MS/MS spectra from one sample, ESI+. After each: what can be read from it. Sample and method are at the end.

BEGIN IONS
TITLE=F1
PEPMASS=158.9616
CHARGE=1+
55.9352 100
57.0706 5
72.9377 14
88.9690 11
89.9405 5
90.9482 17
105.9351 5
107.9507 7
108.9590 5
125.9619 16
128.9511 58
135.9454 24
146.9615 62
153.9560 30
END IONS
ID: Likely inorganic or metal-containing ion. Estimated probability 0.80. Observed at 316 s.

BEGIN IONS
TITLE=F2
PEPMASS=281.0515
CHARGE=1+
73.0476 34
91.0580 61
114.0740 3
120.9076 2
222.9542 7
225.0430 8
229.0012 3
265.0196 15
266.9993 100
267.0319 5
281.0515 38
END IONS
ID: Likely siloxane background ion. Estimated probability 0.95. Observed at 290 s.

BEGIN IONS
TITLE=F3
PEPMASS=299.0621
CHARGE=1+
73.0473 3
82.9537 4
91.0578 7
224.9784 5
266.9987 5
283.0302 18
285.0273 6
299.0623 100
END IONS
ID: Likely metal adduct ion. Estimated probability 0.52. Observed at 298 s.

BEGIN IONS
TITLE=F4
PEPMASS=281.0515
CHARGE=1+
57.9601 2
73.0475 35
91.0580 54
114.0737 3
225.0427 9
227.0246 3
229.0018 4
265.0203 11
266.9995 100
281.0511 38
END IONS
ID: Likely siloxane background ion. Estimated probability 0.95. Observed at 333 s.

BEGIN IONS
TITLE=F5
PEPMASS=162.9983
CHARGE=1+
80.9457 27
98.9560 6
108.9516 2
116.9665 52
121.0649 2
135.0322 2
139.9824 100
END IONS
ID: Likely inorganic or metal-containing ion. Estimated probability 0.80. Observed at 312 s.

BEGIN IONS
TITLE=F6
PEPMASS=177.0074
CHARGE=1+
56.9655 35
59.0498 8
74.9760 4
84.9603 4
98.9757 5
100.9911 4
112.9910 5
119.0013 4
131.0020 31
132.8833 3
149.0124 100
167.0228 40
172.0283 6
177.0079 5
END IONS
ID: Probably not a sample metabolite as such: calcium adduct ion, CaC4H9O5+. Estimated probability 0.97. Observed at 311 s.

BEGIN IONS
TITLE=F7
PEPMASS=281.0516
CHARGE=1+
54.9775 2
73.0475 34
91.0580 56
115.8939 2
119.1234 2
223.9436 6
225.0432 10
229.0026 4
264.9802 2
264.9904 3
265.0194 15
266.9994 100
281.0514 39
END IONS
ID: Likely siloxane background ion. Estimated probability 0.95. Observed at 322 s.

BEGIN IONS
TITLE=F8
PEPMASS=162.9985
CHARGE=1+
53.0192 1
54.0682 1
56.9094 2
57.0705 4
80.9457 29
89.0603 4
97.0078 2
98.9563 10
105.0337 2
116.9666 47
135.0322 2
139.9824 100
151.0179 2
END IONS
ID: Likely inorganic or metal-containing ion. Estimated probability 0.80. Observed at 317 s.

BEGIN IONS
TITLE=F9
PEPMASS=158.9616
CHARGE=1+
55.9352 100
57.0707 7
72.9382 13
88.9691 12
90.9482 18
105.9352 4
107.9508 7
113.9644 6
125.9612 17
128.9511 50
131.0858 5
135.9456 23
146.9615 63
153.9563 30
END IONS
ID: Likely inorganic or metal-containing ion. Estimated probability 0.80. Observed at 298 s.

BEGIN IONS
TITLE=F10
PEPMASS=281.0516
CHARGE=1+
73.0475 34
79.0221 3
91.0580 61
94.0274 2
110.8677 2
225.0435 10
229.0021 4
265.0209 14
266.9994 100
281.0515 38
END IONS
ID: Likely siloxane background ion. Estimated probability 0.95. Observed at 317 s.

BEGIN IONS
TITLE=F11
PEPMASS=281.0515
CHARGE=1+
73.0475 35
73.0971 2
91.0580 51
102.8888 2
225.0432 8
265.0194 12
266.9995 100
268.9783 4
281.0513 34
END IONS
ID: Likely siloxane background ion. Estimated probability 0.95. Observed at 306 s.

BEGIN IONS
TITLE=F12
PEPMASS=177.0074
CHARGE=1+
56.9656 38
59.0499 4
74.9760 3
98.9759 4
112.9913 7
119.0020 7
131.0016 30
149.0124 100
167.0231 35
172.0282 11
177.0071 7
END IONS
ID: Probably not a sample metabolite as such: calcium adduct ion, CaC4H9O5+. Estimated probability 0.97. Observed at 300 s.

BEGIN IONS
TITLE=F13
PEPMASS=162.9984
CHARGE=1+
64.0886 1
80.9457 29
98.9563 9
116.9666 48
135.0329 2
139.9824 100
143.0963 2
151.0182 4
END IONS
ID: Likely inorganic or metal-containing ion. Estimated probability 0.80. Observed at 301 s.

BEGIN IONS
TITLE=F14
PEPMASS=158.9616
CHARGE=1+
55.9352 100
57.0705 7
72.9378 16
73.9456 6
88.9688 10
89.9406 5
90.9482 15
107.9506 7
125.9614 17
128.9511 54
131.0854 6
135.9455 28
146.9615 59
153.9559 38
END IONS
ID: Likely inorganic or metal-containing ion. Estimated probability 0.80. Observed at 309 s.

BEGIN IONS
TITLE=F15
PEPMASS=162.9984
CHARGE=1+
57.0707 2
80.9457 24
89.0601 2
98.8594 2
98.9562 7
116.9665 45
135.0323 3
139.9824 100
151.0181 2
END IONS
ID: Likely inorganic or metal-containing ion. Estimated probability 0.80. Observed at 328 s.

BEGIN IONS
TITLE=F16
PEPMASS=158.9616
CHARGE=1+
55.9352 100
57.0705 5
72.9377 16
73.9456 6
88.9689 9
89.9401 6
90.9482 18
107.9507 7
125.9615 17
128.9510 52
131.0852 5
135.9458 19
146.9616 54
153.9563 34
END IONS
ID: Likely inorganic or metal-containing ion. Estimated probability 0.80. Observed at 324 s.

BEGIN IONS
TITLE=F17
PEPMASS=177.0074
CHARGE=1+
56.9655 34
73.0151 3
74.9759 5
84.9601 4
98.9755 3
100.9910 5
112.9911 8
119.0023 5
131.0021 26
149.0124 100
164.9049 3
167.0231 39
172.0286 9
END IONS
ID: Probably not a sample metabolite as such: calcium adduct ion, CaC4H9O5+. Estimated probability 0.97. Observed at 317 s.

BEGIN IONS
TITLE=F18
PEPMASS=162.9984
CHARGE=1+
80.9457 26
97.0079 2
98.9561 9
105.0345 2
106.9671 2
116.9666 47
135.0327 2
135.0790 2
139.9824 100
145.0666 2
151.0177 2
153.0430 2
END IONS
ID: Likely inorganic or metal-containing ion. Estimated probability 0.80. Observed at 307 s.

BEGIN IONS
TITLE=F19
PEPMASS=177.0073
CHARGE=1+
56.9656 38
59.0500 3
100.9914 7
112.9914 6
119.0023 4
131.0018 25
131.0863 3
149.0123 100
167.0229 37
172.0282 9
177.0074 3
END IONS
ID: Probably not a sample metabolite as such: calcium adduct ion, CaC4H9O5+. Estimated probability 0.97. Observed at 295 s.

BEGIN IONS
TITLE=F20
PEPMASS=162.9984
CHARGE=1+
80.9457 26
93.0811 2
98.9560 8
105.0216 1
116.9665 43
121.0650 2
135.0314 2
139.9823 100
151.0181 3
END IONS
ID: Likely inorganic or metal-containing ion. Estimated probability 0.80. Observed at 296 s.

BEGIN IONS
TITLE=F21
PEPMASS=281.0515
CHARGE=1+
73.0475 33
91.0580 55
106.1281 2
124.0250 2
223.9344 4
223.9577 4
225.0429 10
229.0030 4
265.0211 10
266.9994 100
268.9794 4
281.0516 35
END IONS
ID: Likely siloxane background ion. Estimated probability 0.95. Observed at 328 s.

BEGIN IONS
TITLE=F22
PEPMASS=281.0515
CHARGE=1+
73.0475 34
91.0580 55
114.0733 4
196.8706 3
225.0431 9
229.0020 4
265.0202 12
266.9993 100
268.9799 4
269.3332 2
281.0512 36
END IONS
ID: Likely siloxane background ion. Estimated probability 0.95. Observed at 296 s.

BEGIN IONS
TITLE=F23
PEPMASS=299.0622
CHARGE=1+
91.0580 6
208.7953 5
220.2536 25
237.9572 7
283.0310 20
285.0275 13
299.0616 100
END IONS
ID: Likely metal adduct ion. A better scan would help confirm this. Estimated probability 0.73. Observed at 330 s.

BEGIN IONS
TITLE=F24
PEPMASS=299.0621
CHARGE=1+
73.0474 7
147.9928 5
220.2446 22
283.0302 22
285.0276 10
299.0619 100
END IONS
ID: Likely metal adduct ion. A better scan would help confirm this. Estimated probability 0.73. Observed at 325 s.

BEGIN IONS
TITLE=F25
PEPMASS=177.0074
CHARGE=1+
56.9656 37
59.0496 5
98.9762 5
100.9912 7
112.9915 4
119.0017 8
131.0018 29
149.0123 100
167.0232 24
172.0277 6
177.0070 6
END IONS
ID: Probably not a sample metabolite as such: calcium adduct ion, CaC4H9O5+. Estimated probability 0.97. Observed at 322 s.

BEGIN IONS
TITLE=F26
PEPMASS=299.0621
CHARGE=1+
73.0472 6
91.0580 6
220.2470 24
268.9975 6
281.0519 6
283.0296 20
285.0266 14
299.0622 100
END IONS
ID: Likely metal adduct ion. Estimated probability 0.52. Observed at 293 s.

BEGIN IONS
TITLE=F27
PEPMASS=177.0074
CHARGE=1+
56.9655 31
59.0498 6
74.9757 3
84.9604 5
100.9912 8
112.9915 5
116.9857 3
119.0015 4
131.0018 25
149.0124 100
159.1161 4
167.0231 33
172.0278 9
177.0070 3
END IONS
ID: Probably not a sample metabolite as such: calcium adduct ion, CaC4H9O5+. Estimated probability 0.97. Observed at 333 s.

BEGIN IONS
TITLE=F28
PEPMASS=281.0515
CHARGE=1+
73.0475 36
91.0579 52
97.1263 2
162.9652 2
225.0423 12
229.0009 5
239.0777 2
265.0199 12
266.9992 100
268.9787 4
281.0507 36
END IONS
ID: Likely siloxane background ion. Estimated probability 0.95. Observed at 311 s.

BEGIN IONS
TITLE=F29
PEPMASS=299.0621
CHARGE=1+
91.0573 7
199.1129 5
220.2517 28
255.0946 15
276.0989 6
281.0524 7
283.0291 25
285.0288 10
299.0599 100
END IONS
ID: Likely metal adduct ion. A better scan would help confirm this. Estimated probability 0.73. Observed at 314 s.

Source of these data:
Organism or sample type: Escherichia coli
Instrument: Q Exactive HF
Preparation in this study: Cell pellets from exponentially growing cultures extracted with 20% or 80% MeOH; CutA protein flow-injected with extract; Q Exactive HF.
Sample metadata: extract: 20% methanol; genotype: wild type; treatment: CutA protein flow injection
Data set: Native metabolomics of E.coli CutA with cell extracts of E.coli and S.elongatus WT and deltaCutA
